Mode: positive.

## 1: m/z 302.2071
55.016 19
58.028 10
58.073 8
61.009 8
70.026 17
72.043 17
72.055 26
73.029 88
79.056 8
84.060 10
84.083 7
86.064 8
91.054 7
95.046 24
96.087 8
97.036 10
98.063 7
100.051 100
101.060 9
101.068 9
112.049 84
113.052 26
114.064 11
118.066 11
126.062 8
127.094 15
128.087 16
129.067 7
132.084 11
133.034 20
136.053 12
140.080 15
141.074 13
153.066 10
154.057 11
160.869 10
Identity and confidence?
Candidate ion formulas, none certain: C14H28N3O4+ (64% of fragment height). Low-mass fragments fit 112.049 C4H6N3O+, 73.029 C3H5O2+, 72.043 C3H6NO+, 58.028 C2H4NO+, 55.016 C3H3O+. RT 1.7 min.

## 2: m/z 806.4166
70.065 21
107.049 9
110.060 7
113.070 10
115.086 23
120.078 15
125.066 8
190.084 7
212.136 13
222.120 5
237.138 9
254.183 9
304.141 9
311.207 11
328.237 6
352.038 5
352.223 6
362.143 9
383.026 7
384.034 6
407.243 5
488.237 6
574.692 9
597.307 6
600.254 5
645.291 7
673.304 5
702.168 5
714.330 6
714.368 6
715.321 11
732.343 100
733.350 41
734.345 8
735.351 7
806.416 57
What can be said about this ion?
Low-mass fragments fit 115.086 C5H11N2O+, 70.065 C4H8N+. RT 1.9 min.

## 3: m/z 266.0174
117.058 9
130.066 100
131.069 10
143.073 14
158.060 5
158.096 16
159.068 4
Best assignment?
Candidate ion formulas, none certain: C12H13BrNO+ (82% of fragment height). If right, neutral C12H12BrNO, [M+H]+. Assuming C12H13BrNO+: assigned ions: 158.096 C11H12N+, 158.060 C10H8NO+, 130.066 C9H8N+. RT 1.9 min.

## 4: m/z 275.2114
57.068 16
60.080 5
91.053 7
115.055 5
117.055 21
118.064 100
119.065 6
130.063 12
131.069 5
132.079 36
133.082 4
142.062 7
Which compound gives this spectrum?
Low-mass fragments fit 60.080 C3H10N+. RT 2.0 min.

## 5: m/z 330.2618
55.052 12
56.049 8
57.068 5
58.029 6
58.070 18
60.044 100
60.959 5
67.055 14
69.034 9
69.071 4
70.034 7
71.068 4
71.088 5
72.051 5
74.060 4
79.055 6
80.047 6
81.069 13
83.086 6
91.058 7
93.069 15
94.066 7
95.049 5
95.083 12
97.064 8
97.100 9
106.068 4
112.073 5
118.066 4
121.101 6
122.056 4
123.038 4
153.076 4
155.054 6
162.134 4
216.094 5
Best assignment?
Tentative composition C18H36NO4+. Confidence 0.83. RT 2.1 min.
Peaks:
  56.049 = C3H6N+
  57.068 = C4H9+
  58.029 = C2H4NO+
  60.044 = C2H6NO+
  67.055 = C5H7+
  69.034 = C4H5O+
  74.060 = C3H8NO+
  79.055 = C6H7+
  81.069 = C6H9+
  83.086 = C6H11+
  93.069 = C7H9+
  94.066 = C6H8N+
  95.049 = C6H7O+
  97.064 = C6H9O+
  97.100 = C7H13+
  121.101 = C9H13+

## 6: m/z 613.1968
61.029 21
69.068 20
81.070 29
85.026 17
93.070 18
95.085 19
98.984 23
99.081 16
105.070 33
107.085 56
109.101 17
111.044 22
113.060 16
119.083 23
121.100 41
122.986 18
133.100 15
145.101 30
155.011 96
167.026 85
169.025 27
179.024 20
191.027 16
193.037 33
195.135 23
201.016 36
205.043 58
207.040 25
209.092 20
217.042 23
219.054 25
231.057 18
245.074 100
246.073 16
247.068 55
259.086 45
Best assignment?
Low-mass fragments fit 105.070 C8H9+, 99.081 C6H11O+, 93.070 C7H9+, 81.070 C6H9+, 69.068 C5H9+, 61.029 C2H5O2+. RT 2.2 min.

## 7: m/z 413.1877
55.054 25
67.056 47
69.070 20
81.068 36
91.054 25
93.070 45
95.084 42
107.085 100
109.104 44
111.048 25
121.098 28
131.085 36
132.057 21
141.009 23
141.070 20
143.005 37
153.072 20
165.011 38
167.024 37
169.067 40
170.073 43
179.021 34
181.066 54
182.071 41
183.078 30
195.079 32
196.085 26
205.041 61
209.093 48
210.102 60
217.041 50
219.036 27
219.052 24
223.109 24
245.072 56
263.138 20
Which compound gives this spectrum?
Low-mass fragments fit 107.085 C8H11+, 93.070 C7H9+, 91.054 C7H7+, 69.070 C5H9+, 55.054 C4H7+. RT 2.2 min.

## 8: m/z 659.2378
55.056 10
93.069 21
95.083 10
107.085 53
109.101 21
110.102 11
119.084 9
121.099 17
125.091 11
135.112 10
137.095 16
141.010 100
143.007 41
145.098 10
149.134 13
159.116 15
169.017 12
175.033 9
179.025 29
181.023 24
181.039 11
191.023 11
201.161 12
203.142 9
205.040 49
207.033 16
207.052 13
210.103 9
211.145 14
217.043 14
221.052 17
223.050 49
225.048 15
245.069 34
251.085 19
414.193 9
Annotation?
Low-mass fragments fit 149.134 C11H17+, 109.101 C8H13+. RT 2.2 min.

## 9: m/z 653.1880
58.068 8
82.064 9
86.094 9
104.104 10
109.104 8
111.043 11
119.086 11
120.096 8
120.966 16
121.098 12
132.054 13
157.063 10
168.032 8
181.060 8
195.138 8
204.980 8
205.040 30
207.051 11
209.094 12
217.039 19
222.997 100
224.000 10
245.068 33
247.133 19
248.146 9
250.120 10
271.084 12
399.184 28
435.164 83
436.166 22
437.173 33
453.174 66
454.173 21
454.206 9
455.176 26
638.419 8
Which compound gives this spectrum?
[M+Na]+ of C29H40ClO11P; a weak lead is CCC1C=CC(=O)OC1C(C)CC(C)C(CC(O)C=CC=Cc1cccc(O)c1Cl)OP(=O)(O)OC(COC)C(=O)O or something close to it. Likely class: Phenols. A better scan would help confirm this. Confidence 0.52. RT 2.3 min.
Peaks:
  119.086 = C9H11+
  120.966 = CH3ClNaO3+
  195.138 = C12H19O2+
  207.051 = C7H11O7+
  247.133 = C15H19O3+
Candidates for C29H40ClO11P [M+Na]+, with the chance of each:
  CCC1C=CC(=O)OC1C(C)CC(C)C(CC(O)C=CC=Cc1cccc(O)c1Cl)OP(=O)(O)OC(COC)C(=O)O: 0.25
  not listed: 0.75

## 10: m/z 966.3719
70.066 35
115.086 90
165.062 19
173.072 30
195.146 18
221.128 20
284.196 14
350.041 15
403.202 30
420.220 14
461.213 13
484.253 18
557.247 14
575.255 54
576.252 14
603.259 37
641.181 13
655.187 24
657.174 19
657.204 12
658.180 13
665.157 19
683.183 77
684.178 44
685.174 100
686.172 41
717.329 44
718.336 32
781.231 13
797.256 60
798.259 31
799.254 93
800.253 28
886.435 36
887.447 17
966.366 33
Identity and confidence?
Low-mass fragments fit 115.086 C5H11N2O+, 70.066 C4H8N+. RT 2.4 min.

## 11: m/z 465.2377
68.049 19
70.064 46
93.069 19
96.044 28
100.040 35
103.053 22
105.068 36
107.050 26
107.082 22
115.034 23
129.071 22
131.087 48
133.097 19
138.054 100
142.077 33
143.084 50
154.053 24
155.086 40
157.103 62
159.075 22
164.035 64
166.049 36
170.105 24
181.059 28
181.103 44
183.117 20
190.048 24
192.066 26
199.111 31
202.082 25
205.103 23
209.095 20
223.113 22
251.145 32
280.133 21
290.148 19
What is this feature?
Low-mass fragments fit 155.086 C12H11+, 100.040 C4H6NO2+, 68.049 C4H6N+. RT 2.8 min.

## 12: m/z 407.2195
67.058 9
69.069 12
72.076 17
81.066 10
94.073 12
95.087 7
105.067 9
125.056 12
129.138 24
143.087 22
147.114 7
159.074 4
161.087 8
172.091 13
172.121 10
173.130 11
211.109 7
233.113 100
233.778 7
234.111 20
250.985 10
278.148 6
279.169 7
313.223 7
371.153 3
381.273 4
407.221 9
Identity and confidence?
Low-mass fragments fit 129.138 C7H17N2+, 95.087 C7H11+, 69.069 C5H9+. RT 2.8 min.

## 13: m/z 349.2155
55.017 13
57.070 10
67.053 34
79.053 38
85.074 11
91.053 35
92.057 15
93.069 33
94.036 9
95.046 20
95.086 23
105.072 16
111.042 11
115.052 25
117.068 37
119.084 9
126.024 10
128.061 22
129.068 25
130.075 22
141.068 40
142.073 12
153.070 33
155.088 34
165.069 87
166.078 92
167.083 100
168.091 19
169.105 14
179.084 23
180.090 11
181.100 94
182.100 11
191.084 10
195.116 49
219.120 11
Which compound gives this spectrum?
Low-mass fragments fit 95.086 C7H11+, 57.070 C4H9+, 55.017 C3H3O+. RT 2.9 min.

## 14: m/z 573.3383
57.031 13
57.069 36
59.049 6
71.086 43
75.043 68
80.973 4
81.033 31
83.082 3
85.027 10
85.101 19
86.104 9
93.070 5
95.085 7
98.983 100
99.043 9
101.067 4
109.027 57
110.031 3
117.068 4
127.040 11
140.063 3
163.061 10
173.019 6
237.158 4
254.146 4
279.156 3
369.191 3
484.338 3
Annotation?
Tentatively the lipid LPI O-17:0 (C26H53O11P, [M+H]+). Confidence 0.68. RT 2.9 min.
Peaks:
  57.069 = C4H9+
  59.049 = C3H7O+
  71.086 = C5H11+
  75.043 = C3H7O2+
  81.033 = C5H5O+
  85.027 = C4H5O2+
  85.101 = C6H13+
  93.070 = C7H9+
  95.085 = C7H11+
  98.983 = H4O4P+
  99.043 = C5H7O2+
  109.027 = C6H5O2+
  127.040 = C6H7O3+
  163.061 = C6H11O5+
  173.019 = C3H10O6P+

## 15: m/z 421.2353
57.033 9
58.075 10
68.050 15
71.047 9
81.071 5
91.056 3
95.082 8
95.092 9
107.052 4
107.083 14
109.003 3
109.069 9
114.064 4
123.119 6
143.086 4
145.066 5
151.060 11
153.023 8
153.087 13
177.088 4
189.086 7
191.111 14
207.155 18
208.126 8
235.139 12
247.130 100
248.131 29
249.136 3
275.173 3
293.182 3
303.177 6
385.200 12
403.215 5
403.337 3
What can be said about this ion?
Low-mass fragments fit 81.071 C6H9+, 68.050 C4H6N+, 57.033 C3H5O+. RT 3.0 min.

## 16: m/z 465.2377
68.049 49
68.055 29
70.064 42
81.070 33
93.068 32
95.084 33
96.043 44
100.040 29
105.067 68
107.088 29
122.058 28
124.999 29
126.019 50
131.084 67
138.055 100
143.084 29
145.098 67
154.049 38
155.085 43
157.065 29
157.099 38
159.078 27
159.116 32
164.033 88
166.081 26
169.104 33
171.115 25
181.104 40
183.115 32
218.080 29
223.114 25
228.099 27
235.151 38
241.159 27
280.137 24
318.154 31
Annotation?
Low-mass fragments fit 126.019 C5H4NO3+, 100.040 C4H6NO2+, 81.070 C6H9+, 70.064 C4H8N+. RT 3.2 min.

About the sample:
Source given for the study: Marine sponges, algae and tunicates
Study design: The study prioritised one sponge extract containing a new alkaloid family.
Preparation in this study: Ethanol extracts partitioned with n-BuOH, analysed by UPLC-QTOF-MS/MS (Agilent 6545); pure compounds run as authentic standards.
Material: marine sponge n-BuOH extract
Extract: n-BuOH partition of EtOH extract
Method: UPLC-QTOF MS/MS, Agilent 6545
Project: Marine Specimens Lab
